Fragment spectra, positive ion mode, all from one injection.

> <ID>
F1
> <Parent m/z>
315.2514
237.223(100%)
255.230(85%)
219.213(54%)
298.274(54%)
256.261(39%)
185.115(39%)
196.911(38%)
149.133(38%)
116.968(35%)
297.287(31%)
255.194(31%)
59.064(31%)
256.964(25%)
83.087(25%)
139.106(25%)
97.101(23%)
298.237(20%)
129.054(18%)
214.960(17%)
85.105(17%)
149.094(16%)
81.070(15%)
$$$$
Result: C18H35O4+; most likely C18H34O4 as [M+H]+. No structure assigned. Elutes at 2.5 min.

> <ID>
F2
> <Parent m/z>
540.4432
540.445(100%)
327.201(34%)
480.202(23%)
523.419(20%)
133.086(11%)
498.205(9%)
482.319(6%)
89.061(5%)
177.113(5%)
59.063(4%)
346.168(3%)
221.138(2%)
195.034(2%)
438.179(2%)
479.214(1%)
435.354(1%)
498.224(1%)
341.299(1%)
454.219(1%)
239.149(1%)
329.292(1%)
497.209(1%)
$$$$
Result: Mass differences fit NH3 to 523.419. By mass alone: 89.061 C4H9O2+. Formula: undetermined. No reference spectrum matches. Elutes at 2.5 min.

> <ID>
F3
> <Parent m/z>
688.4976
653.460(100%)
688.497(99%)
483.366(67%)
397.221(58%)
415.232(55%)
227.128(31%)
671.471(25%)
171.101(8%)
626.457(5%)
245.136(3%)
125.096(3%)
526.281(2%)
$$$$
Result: Tentative composition C37H70NO10+. Elutes at 2.5 min.
Peaks: 688.497: precursor | 671.471: C37H67O10+ (NH3 lost) | 653.460: C37H65O9+ (H2O + NH3 lost) | 483.366: C28H51O6+ | 415.232: C21H35O8+ | 227.128: C12H19O4+ | 171.101: C9H15O3+

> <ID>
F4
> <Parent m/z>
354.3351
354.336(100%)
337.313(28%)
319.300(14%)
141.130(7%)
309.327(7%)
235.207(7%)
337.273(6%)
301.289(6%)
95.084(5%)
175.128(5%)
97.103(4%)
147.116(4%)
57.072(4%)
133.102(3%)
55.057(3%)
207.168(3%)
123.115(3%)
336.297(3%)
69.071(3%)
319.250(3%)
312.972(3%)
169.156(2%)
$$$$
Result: Ion formula C22H44NO2+; adduct and structure open. Elutes at 2.5 min.

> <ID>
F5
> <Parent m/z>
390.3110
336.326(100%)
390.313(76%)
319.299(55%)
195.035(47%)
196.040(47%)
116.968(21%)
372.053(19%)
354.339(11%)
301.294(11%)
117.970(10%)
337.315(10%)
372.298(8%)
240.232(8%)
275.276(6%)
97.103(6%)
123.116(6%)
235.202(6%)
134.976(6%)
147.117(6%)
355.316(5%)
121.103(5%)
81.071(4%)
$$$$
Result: Mass differences fit HCl to 354.339. By mass alone: 147.117 C11H15+. Formula: undetermined. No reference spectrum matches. Elutes at 2.5 min.

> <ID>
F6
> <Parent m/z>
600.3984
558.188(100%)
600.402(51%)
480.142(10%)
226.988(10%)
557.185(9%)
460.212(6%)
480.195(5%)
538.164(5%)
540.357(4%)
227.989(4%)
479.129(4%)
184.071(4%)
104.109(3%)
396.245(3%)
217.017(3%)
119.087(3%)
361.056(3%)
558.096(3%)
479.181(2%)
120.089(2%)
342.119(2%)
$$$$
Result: Tentative composition C32H59NO7P+. Some main peaks are unassigned, so the spectrum may be mixed. Elutes at 2.5 min.

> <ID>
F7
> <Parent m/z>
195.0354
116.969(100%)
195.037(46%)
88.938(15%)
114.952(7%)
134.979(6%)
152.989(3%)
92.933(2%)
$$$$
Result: Likely inorganic or metal-containing ion. Estimated probability 0.80. Elutes at 2.5 min.

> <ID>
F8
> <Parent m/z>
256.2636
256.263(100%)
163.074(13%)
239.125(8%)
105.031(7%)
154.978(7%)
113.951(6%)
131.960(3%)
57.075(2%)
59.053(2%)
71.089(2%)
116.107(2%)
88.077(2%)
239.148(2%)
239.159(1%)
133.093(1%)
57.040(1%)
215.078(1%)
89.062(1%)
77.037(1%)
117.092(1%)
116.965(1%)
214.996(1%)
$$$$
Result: Tentative composition C16H34NO+. The call may need more than this one scan. Elutes at 2.5 min.

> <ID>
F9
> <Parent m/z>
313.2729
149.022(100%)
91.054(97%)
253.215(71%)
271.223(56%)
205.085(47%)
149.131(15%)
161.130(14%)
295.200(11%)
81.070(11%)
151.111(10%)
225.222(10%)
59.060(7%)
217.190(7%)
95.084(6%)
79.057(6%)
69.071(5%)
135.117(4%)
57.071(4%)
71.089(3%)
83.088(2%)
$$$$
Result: Tentative composition C19H37O3+. Possibly formed in the source. Elutes at 2.6 min.

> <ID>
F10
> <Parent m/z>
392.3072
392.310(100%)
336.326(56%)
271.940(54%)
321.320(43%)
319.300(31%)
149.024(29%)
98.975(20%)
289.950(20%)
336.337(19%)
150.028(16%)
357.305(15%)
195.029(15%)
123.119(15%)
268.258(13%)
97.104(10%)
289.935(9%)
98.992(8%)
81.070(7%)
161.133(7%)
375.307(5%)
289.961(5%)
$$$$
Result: By mass alone: 161.133 C12H17+, 81.070 C6H9+. Formula: undetermined. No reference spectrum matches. Elutes at 2.6 min.

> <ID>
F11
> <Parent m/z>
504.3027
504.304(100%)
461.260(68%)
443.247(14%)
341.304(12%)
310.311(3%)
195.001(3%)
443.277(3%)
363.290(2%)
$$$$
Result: Ion formula C23H48NNaO7P+; adduct and structure open. A better scan would help confirm this. Elutes at 2.6 min.

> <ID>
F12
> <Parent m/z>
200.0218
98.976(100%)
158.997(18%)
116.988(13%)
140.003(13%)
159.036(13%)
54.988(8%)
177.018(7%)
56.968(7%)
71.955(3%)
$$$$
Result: Likely calcium adduct ion: CaC6H10NO4+. Estimated probability 0.80. Elutes at 2.6 min.

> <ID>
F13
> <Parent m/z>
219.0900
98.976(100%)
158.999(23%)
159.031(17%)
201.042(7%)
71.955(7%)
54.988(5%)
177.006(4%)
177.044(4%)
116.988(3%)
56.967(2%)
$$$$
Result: Likely metal adduct ion. Estimated probability 0.71. Elutes at 2.6 min.

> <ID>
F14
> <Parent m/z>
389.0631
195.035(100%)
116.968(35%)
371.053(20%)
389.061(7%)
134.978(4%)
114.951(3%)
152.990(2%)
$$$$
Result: Possibly a dimer of the ion at 195.035. Formula: undetermined. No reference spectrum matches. Elutes at 2.6 min.

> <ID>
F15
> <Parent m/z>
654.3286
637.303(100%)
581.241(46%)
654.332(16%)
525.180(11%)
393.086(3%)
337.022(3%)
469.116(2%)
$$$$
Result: Tentative composition C33H54NO8P2+. Estimated probability 0.51. Elutes at 2.6 min.
Candidates for C33H50O8P2 [M+NH4]+, with the chance of each: CC(C)(C)c1ccc(OP2(=O)OCC3(CO2)COP(=O)(Oc2ccc(C(C)(C)C)cc2C(C)(C)C)OC3)c(C(C)(C)C)c1, p=38% | none of these, p=62%
Peaks: 654.332: precursor | 637.303: C33H51O8P2+ (NH3 lost) | 581.241: C29H43O8P2+ (C4H11N lost) | 525.180: C25H35O8P2+ (C8H19N lost)

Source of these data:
Source given for the study: Mus musculus
This injection: health: control; material: Sciatic Nerve; genotype: db/m control; method: positive ion mode
Study: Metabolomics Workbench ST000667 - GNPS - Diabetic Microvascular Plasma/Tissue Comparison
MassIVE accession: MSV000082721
